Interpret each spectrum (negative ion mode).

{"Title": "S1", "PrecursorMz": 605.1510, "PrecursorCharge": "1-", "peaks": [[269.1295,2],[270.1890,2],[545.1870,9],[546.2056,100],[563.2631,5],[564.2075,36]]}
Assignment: Tentative composition C28H29O15-. This scan alone may not settle the call. Some main peaks are unassigned, so the spectrum may be mixed. Eluted at 47.5 min. Energy setting: 35.

{"Title": "S2", "PrecursorMz": 563.1409, "PrecursorCharge": "1-", "peaks": [[269.1028,100,"C13H17O6-"],[311.1462,3],[413.1927,1],[431.2604,19],[443.0336,4],[503.2131,2]]}
Assignment: Tentative composition C26H27O14-. This scan alone may not settle the call. Estimated probability 0.90. Eluted at 47.6 min. Energy setting: 35.

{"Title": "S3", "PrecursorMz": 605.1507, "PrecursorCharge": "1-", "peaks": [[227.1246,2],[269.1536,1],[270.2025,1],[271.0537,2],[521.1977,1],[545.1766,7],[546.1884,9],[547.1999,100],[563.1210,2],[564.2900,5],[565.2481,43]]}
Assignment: Tentative composition C28H29O15-. Some main peaks are unassigned, so the spectrum may be mixed. Eluted at 47.6 min. Energy setting: 35.

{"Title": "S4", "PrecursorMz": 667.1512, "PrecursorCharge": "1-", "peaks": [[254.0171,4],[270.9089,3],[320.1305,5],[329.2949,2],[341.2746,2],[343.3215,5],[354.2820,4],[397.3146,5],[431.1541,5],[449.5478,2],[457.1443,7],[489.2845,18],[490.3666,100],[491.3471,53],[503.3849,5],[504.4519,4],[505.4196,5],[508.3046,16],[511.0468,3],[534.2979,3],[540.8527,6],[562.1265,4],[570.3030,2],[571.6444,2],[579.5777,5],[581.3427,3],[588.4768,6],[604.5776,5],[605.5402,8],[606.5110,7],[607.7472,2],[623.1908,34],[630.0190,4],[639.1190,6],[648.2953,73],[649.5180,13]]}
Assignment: Tentative composition C29H31O18-. Some main peaks are unassigned, so the spectrum may be mixed. Eluted at 47.5 min. Energy setting: 35.

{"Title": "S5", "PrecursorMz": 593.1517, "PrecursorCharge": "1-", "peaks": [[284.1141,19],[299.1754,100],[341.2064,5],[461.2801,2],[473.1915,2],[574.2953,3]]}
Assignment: Ion formula C27H29O15-; adduct and structure open. This scan alone may not settle the call. Some main peaks are unassigned, so the spectrum may be mixed. Eluted at 47.7 min. Energy setting: 35.

{"Title": "S6", "PrecursorMz": 545.1302, "PrecursorCharge": "1-", "peaks": [[268.2568,8],[269.0831,100,"C16H13O4-"],[282.3403,1],[283.1400,5],[309.2218,1],[323.0637,4],[325.1926,1],[335.2011,2],[337.1125,1],[365.1724,2],[367.2867,1],[413.2144,2],[425.1364,2],[431.1931,2],[443.2723,2],[445.1360,5],[527.2341,3]]}
Assignment: Tentative composition C26H25O13-. This ion alone may not settle the call. Estimated probability 0.88. Eluted at 47.6 min. Energy setting: 35.

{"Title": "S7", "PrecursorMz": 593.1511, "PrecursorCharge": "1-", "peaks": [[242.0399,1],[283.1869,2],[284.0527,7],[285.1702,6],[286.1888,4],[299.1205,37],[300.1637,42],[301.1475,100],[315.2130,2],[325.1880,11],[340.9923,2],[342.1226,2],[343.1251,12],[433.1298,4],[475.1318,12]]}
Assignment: Tentative composition C27H29O15-. This scan alone may not settle the call. Eluted at 47.4 min. Energy setting: 35.

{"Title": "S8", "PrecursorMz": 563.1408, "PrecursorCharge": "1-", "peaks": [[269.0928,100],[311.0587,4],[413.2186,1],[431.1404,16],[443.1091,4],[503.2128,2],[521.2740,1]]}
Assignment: Ion formula C26H27O14-; adduct and structure open. This scan alone may not settle the call. Some main peaks are unassigned, so the spectrum may be mixed. Eluted at 47.6 min. Energy setting: 35.

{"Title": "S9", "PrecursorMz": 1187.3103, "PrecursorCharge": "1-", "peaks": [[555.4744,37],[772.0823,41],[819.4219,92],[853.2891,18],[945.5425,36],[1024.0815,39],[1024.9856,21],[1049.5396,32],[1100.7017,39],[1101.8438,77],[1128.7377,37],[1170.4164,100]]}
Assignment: Ion formula C54H59O30-; adduct and structure open. This ion alone may not settle the call. Some main peaks are unassigned, so the spectrum may be mixed. Eluted at 47.3 min. Energy setting: 35.

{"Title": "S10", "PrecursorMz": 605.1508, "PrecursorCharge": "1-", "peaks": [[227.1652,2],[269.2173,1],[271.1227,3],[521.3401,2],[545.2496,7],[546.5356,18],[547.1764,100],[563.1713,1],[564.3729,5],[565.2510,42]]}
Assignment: Tentative composition C28H29O15-. This scan alone may not settle the call. Some main peaks are unassigned, so the spectrum may be mixed. Eluted at 47.6 min. Energy setting: 35.

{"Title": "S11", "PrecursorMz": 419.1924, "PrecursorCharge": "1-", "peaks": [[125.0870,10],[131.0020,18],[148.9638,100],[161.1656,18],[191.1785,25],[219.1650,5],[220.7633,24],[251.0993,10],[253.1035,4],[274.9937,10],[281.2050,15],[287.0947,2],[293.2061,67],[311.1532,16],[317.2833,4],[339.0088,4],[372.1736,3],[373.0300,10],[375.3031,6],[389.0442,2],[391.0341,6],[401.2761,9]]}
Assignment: Tentative composition C19H31O10-. This ion alone may not settle the call. Some main peaks are unassigned, so the spectrum may be mixed. Eluted at 47.4 min. Energy setting: 35.

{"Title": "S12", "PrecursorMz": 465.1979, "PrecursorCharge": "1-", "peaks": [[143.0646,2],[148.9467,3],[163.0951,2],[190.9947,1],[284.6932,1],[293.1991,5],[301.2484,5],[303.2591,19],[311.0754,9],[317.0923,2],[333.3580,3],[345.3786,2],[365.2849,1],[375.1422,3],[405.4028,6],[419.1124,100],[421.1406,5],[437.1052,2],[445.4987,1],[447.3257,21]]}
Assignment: Tentative composition C20H33O12-. This scan alone may not settle the call. Some main peaks are unassigned, so the spectrum may be mixed. Eluted at 47.4 min. Energy setting: 35.

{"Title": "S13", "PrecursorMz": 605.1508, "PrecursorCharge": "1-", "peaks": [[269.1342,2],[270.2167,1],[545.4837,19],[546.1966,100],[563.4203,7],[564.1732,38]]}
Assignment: Tentative composition C28H29O15-. Some main peaks are unassigned, so the spectrum may be mixed. Eluted at 47.5 min. Energy setting: 35.

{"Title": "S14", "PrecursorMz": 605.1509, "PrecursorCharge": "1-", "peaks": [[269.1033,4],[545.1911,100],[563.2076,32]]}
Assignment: Tentative composition C28H29O15-. This scan alone may not settle the call. Some main peaks are unassigned, so the spectrum may be mixed. Eluted at 47.4 min. Energy setting: 35.

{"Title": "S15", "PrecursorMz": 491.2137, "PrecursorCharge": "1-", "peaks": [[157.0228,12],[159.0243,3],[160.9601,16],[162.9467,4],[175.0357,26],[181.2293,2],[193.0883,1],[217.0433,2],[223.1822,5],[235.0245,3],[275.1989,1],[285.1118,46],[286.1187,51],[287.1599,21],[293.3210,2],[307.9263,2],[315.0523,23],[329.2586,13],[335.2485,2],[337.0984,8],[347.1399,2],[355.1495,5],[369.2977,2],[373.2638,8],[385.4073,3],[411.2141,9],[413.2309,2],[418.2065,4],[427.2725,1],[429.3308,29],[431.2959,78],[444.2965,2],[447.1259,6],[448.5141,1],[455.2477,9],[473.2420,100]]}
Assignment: Tentative composition C22H35O12-. This scan alone may not settle the call. Some main peaks are unassigned, so the spectrum may be mixed. Eluted at 47.3 min. Energy setting: 35.

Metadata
Listed for the study as a whole: Petroselinum crispum, blank sample
Instrument: LTQ-FT (Thermo Fisher Scientific)
Sample: organism: Petroselinum crispum; cultivar: Paramount; tissue: shoot; treatment: greenhouse grown, 34S labeled
Project: LC-MS analysis of parsley
